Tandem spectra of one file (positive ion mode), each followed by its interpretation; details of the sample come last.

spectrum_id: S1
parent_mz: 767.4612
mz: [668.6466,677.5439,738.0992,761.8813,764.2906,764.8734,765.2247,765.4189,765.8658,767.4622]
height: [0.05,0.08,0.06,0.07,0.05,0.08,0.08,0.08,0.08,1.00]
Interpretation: Best ion formula, uncertain: C34H71O18+. A better scan would help confirm this. Eluted at 721 s.

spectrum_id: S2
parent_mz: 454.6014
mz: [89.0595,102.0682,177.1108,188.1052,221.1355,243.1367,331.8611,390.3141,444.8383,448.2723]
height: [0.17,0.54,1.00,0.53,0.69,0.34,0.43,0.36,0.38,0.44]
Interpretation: No formula scored well. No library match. Eluted at 721 s.

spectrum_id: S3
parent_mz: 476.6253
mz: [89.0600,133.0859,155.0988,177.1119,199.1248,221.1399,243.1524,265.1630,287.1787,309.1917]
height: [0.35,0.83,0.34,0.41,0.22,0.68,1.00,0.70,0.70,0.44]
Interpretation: No formula scored well. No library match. Eluted at 723 s.

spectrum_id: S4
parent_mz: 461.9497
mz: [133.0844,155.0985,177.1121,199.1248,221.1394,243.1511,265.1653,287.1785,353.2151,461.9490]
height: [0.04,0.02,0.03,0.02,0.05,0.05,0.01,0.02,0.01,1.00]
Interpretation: No formula scored well. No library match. Eluted at 724 s.

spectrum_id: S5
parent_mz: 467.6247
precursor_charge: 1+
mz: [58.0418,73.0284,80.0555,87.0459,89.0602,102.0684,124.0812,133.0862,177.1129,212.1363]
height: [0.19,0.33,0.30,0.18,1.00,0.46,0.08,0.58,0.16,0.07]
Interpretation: No formula scored well. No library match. Eluted at 726 s.

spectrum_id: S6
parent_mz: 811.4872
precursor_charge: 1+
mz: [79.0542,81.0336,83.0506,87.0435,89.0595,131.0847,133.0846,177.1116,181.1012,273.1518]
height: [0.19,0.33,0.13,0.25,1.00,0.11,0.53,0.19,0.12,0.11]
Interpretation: Tentatively OCCOCCOCCOCCOCCOCCOCCOCCOCCOCCOCCOCCOCCOCCOCCOCCOCCOCCO (C36H74O19, [M+H]+). Estimated probability 0.53. Eluted at 727 s.
Chance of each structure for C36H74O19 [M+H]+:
OCCOCCOCCOCCOCCOCCOCCOCCOCCOCCOCCOCCOCCOCCOCCOCCOCCOCCO, p=53%
not listed, p=47%
Peak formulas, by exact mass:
79.0542 C6H7+
81.0336 C5H5O+
87.0435 C4H7O2+
89.0595 C4H9O2+
131.0847 C10H11+
133.0846 C6H13O3+
177.1116 C8H17O4+
181.1012 C14H13+

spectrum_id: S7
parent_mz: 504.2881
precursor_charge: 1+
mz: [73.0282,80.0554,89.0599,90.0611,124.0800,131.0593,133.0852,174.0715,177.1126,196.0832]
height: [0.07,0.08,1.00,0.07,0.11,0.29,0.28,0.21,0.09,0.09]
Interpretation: No formula scored well. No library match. Eluted at 728 s.

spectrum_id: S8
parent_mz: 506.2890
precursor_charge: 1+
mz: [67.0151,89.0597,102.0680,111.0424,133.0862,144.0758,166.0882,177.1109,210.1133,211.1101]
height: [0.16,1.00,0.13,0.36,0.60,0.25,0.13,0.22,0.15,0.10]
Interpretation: No formula scored well. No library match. Eluted at 729 s.

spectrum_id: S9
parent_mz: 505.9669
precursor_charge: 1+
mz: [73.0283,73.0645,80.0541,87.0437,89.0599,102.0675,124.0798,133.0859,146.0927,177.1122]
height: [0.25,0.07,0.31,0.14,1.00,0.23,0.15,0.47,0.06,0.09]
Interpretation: No formula scored well. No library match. Eluted at 730 s.

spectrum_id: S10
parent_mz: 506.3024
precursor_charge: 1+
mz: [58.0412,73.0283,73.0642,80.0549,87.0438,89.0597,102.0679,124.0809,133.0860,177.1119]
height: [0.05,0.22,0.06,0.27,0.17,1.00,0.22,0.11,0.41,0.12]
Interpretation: No formula scored well. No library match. Eluted at 731 s.

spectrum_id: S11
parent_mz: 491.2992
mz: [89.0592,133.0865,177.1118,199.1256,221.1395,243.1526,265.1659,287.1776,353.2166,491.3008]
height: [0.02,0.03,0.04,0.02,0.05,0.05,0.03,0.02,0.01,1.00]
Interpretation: No formula scored well. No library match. Eluted at 733 s.

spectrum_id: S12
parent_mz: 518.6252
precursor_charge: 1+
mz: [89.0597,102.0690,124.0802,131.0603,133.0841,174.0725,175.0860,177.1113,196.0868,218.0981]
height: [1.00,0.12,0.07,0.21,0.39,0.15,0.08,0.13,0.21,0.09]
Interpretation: No formula scored well. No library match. Eluted at 734 s.

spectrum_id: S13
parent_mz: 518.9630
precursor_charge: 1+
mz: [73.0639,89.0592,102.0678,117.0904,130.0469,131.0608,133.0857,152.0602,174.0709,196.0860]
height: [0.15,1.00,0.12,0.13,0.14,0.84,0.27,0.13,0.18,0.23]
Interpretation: No formula scored well. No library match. Eluted at 734 s.

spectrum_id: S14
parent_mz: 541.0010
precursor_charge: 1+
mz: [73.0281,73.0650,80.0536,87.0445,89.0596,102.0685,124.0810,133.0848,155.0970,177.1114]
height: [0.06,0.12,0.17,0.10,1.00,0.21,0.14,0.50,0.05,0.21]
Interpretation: No formula scored well. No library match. Eluted at 741 s.

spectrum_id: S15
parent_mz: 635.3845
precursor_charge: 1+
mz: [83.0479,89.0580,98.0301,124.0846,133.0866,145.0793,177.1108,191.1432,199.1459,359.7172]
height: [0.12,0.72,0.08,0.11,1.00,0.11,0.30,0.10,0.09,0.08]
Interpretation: Best ion formula, uncertain: C28H59O15+. A better scan would help confirm this. Eluted at 743 s.

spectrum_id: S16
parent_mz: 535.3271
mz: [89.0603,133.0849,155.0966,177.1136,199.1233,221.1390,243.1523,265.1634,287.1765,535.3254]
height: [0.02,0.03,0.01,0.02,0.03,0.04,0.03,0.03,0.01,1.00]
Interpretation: No formula scored well. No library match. Eluted at 747 s.

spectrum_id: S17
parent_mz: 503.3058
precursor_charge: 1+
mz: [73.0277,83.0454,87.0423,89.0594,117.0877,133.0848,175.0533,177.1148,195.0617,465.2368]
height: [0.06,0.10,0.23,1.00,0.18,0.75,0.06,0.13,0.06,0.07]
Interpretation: [M+H]+ of C22H46O12, probably undecaethylene glycol, OCCOCCOCCOCCOCCOCCOCCOCCOCCOCCOCCO. Class: Organooxygen compounds. A better scan would help confirm this. Estimated probability 0.90. Eluted at 752 s.
Chance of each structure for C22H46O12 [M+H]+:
undecaethylene glycol, OCCOCCOCCOCCOCCOCCOCCOCCOCCOCCOCCO, p=90%
not listed, p=10%
Peak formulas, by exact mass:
73.0277 C3H5O2+
89.0594 C4H9O2+ (*CCOCCO)
133.0848 C6H13O3+ (*CCOCCOCCO)

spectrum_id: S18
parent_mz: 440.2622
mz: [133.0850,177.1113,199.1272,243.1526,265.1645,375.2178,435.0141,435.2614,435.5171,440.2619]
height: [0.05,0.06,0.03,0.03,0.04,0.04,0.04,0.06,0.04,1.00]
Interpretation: No formula scored well. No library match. Eluted at 752 s.

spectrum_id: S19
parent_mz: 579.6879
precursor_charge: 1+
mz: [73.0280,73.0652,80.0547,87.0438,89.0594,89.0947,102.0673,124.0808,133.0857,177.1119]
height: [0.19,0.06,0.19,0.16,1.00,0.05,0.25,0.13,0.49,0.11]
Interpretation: No formula scored well. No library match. Eluted at 756 s.

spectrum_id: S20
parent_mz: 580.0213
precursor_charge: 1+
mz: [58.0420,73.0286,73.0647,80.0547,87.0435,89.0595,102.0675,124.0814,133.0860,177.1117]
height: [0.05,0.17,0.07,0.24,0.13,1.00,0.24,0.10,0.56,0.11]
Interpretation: No formula scored well. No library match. Eluted at 756 s.

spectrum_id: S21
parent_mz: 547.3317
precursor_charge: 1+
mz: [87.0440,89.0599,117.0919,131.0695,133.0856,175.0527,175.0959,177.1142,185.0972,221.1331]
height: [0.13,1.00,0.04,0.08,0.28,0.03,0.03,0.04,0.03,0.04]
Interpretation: Likely dodecaethylene glycol, OCCOCCOCCOCCOCCOCCOCCOCCOCCOCCOCCOCCO or a close isomer (C24H50O13, [M+H]+). Class: Organooxygen compounds. Estimated probability 0.81. Eluted at 756 s.
Chance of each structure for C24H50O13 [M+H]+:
dodecaethylene glycol, OCCOCCOCCOCCOCCOCCOCCOCCOCCOCCOCCOCCO, p=43%
not listed, p=57%
Peak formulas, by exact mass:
87.0440 C4H7O2+
89.0599 C4H9O2+
131.0695 C6H11O3+
133.0856 C6H13O3+

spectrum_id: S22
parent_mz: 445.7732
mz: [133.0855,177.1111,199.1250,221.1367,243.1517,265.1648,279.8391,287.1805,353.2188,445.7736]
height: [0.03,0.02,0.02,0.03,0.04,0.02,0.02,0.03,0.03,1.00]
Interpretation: No formula scored well. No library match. Eluted at 756 s.

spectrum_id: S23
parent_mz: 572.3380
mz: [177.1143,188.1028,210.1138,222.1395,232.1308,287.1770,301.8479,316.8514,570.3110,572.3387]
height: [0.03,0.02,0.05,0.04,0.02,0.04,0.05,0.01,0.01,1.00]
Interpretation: Best ion formula, uncertain: C24H50N3O12+. A better scan would help confirm this. Estimated probability 0.71. Eluted at 757 s.
Peak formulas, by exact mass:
177.1143 C11H15NO+•
188.1028 C7H14N3O3+
210.1138 C14H14N2+•
222.1395 C17H18+•
232.1308 C14H18NO2+
287.1770 C22H23+
572.3387 C24H50N3O12+ (precursor)

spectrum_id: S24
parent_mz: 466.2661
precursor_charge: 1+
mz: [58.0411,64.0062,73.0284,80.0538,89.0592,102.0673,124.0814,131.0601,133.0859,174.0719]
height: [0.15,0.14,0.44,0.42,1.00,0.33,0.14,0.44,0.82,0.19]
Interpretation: No formula scored well. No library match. Eluted at 760 s.

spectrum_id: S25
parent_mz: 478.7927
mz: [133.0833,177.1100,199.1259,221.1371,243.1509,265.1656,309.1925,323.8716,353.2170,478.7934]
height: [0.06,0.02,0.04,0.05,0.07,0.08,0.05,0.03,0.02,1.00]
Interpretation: No formula scored well. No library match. Eluted at 769 s.

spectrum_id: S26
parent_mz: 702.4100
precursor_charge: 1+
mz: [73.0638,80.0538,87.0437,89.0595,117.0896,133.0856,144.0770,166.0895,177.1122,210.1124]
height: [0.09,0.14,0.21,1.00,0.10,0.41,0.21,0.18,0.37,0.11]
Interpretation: No formula scored well. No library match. Eluted at 777 s.

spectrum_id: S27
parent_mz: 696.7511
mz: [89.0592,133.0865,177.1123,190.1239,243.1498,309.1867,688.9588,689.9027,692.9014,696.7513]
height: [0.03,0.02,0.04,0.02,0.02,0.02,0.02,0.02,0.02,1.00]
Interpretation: No formula scored well. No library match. Eluted at 777 s.

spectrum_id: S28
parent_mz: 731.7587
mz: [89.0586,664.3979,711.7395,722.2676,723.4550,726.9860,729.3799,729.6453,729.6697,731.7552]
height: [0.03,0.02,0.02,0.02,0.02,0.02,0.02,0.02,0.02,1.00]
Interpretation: No formula scored well. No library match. Eluted at 780 s.

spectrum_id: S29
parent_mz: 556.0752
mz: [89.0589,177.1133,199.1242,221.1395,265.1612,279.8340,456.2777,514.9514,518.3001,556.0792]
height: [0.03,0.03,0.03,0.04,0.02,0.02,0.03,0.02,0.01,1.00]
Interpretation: No formula scored well. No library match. Eluted at 783 s.

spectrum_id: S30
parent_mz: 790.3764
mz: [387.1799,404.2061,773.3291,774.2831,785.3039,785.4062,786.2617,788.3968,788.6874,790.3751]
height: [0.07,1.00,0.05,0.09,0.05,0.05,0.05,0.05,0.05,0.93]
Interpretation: Ion C44H56NO12+, likely [2M+NH4]+ of C22H26O6; structure open. This ion alone may not settle the call. Estimated probability 0.76. Eluted at 801 s.
Peak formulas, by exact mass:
387.1799 C22H27O6+
404.2061 C22H30NO6+
790.3751 C44H56NO12+ (precursor)

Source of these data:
Species: Mus musculus
MS platform: 6545 Q-TOF LC/MS
Preparation in this study: BALF extracted with chloroform-methanol-water (1:3:1); LC-MS/MS on Agilent 6545 Q-TOF, Poroshell 120 SB-C18 column (2.1x100 mm, 2.7 um), positive mode.
Study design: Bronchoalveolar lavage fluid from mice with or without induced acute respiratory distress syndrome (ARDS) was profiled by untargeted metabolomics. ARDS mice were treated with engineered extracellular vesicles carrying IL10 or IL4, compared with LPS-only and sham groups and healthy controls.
Run details: treatment: sham (no EV treatment); health: ARDS model; extract: chloroform-methanol-water (1:3:1); latitude and longitude as deposited: 40.00 N, 83.02 W; material: bronchoalveolar lavage fluid
Data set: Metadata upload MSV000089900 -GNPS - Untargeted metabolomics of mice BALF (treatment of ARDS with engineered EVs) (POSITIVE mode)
